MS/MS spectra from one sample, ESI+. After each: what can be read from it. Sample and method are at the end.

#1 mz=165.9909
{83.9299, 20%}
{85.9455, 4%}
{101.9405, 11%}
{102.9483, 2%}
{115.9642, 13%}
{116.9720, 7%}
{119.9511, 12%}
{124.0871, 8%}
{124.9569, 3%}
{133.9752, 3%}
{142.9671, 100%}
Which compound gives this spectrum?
Reads as inorganic or metal-containing ion. Observed at 23.3 min.

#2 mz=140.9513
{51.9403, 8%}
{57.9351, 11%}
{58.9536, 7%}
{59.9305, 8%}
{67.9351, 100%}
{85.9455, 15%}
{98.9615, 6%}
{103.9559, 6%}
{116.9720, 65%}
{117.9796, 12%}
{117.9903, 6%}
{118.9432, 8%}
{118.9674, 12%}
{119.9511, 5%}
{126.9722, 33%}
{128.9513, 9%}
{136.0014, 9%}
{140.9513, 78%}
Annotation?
Reads as inorganic or metal-containing ion. Observed at 23.4 min.

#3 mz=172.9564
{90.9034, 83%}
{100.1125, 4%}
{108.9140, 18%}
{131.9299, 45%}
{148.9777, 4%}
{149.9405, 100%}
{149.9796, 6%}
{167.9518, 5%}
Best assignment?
Reads as inorganic or metal-containing ion. Observed at 23.4 min.

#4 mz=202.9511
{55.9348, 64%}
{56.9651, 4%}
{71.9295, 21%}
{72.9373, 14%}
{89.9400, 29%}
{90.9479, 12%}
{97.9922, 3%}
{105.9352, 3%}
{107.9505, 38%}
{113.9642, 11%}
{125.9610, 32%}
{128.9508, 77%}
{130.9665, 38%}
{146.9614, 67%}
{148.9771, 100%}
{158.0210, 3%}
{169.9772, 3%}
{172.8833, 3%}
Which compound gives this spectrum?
Reads as inorganic or metal-containing ion. Observed at 23.5 min.

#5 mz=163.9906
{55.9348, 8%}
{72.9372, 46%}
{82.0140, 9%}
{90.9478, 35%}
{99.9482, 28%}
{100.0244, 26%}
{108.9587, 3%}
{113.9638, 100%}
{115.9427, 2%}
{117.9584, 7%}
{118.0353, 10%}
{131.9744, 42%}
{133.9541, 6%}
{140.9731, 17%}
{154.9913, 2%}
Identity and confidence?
Reads as inorganic or metal-containing ion. Observed at 24.6 min.

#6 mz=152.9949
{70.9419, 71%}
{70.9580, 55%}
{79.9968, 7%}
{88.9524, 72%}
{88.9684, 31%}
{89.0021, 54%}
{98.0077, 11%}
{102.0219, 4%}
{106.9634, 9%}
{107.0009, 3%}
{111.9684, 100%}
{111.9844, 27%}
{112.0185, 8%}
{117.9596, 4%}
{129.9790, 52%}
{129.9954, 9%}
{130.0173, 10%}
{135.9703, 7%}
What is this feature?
Reads as inorganic or metal-containing ion. Observed at 24.7 min.

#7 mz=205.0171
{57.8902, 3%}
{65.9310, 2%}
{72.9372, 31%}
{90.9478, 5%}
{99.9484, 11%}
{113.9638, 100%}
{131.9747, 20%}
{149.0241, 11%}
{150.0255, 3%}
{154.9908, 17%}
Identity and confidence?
Reads as inorganic or metal-containing ion. Observed at 24.7 min.

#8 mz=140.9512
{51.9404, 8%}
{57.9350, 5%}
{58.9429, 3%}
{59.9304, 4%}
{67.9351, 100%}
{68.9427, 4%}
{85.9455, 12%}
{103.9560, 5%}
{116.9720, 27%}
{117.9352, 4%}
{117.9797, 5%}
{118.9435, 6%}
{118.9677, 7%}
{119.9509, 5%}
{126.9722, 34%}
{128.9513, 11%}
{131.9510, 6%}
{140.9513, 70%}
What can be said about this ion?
Reads as inorganic or metal-containing ion. Observed at 24.7 min.

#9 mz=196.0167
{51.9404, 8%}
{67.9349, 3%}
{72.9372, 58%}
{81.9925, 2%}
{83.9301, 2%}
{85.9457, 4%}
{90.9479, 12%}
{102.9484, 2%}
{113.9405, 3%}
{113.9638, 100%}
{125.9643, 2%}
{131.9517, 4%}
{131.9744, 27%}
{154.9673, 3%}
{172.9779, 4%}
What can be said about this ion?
Reads as inorganic or metal-containing ion. Observed at 24.7 min.

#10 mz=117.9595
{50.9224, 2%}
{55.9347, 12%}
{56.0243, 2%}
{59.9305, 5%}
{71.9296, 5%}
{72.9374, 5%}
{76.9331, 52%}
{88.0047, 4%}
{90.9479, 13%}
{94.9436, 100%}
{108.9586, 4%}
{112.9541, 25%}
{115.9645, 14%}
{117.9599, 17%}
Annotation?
Reads as inorganic or metal-containing ion. Observed at 24.7 min.

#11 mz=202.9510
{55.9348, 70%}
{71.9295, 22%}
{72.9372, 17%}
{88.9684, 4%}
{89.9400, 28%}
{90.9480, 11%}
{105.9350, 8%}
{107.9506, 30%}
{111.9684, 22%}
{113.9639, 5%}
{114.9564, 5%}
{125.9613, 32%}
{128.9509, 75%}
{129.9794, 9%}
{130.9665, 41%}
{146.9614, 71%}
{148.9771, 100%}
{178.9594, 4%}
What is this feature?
Reads as inorganic or metal-containing ion. Observed at 24.7 min.

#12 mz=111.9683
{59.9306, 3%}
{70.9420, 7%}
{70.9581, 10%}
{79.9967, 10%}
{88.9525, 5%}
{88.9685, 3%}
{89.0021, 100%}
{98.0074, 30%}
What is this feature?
Reads as inorganic or metal-containing ion. This scan alone may not settle the call. Observed at 24.7 min.

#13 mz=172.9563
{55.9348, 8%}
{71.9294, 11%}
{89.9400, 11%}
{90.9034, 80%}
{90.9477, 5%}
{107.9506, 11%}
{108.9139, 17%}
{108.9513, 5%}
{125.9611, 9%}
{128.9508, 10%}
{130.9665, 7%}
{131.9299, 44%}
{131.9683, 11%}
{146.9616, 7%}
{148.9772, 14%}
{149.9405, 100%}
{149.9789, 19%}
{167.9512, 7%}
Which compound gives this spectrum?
Reads as inorganic or metal-containing ion. Observed at 24.8 min.

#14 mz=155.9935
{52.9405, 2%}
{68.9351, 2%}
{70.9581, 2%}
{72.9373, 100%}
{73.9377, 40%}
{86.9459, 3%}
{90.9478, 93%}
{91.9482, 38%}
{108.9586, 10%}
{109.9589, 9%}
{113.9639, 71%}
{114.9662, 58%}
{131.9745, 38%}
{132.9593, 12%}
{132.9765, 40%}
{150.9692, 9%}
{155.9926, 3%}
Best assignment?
Reads as inorganic or metal-containing ion. Observed at 24.8 min.

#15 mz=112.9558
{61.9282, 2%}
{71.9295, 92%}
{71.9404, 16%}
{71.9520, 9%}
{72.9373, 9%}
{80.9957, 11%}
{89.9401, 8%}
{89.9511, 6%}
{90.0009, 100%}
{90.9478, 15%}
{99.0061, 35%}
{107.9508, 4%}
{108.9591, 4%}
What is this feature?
Reads as inorganic or metal-containing ion. Observed at 24.8 min.

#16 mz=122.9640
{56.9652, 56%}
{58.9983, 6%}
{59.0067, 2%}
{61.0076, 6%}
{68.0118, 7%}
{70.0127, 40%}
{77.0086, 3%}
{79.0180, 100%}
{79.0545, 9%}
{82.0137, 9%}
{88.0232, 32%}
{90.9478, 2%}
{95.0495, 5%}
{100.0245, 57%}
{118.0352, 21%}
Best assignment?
No confident match or formula. Observed at 24.9 min.

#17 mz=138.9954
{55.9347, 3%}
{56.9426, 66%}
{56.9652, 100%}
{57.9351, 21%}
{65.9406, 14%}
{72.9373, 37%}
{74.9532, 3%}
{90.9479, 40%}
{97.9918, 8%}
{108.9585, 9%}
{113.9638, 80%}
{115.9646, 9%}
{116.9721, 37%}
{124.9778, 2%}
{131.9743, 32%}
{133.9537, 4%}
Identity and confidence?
Reads as inorganic or metal-containing ion. Observed at 24.9 min.

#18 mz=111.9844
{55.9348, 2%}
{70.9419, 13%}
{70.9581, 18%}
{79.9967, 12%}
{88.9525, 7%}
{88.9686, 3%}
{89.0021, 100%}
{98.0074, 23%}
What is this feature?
Reads as inorganic or metal-containing ion. This scan alone may not settle the call. Observed at 24.9 min.

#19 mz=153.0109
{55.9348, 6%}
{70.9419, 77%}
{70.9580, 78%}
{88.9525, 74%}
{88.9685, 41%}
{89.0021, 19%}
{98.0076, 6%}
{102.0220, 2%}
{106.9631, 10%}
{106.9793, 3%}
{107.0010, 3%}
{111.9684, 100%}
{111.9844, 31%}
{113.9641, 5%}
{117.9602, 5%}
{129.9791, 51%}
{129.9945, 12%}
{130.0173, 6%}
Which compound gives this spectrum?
Reads as inorganic or metal-containing ion. Observed at 24.9 min.

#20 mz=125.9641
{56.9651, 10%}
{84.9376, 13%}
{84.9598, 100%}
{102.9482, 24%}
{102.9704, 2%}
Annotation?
Reads as inorganic or metal-containing ion. Observed at 24.9 min.

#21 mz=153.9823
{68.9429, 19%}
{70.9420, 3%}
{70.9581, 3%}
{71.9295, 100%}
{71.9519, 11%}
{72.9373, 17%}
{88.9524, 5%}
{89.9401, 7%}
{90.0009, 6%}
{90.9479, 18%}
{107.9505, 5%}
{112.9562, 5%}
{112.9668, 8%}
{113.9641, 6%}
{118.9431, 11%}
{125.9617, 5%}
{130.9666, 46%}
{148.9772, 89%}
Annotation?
Reads as inorganic or metal-containing ion. Observed at 24.9 min.

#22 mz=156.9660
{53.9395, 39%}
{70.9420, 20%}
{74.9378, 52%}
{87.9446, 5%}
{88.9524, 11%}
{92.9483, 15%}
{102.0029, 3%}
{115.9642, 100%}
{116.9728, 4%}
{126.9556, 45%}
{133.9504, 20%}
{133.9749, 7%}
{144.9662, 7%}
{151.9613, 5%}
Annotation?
Reads as inorganic or metal-containing ion. Observed at 25.0 min.

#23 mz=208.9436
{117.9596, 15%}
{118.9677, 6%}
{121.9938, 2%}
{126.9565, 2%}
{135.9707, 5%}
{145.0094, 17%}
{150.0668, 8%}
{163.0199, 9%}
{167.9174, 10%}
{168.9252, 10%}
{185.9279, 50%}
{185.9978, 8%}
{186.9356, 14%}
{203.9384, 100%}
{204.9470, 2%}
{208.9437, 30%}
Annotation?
Reads as inorganic or metal-containing ion. Observed at 25.0 min.

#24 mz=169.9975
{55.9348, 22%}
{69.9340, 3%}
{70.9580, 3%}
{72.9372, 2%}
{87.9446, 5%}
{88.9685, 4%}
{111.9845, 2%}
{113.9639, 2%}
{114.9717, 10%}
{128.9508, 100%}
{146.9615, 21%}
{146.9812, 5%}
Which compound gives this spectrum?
Reads as inorganic or metal-containing ion. Observed at 25.0 min.

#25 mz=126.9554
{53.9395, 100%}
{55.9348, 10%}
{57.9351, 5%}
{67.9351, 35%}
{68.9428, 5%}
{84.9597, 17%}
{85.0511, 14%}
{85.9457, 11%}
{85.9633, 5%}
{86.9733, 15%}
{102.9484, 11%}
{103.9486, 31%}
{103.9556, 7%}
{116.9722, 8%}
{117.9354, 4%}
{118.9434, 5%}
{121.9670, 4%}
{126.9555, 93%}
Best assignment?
Reads as inorganic or metal-containing ion. Observed at 25.0 min.

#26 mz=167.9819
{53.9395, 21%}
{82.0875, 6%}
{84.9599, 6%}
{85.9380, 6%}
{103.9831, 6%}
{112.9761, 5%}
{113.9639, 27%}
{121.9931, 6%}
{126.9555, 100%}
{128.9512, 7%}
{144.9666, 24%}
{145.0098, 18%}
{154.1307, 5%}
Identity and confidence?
Reads as inorganic or metal-containing ion. Observed at 25.0 min.

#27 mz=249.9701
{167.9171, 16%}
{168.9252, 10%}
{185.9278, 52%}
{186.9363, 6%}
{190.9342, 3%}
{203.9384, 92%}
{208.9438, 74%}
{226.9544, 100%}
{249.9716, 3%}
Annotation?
Reads as inorganic or metal-containing ion. Observed at 25.0 min.

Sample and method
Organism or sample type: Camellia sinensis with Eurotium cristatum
Medium: 26% initial moisture
Setting: 27 C fermentation temperature
Time: day 4
Study: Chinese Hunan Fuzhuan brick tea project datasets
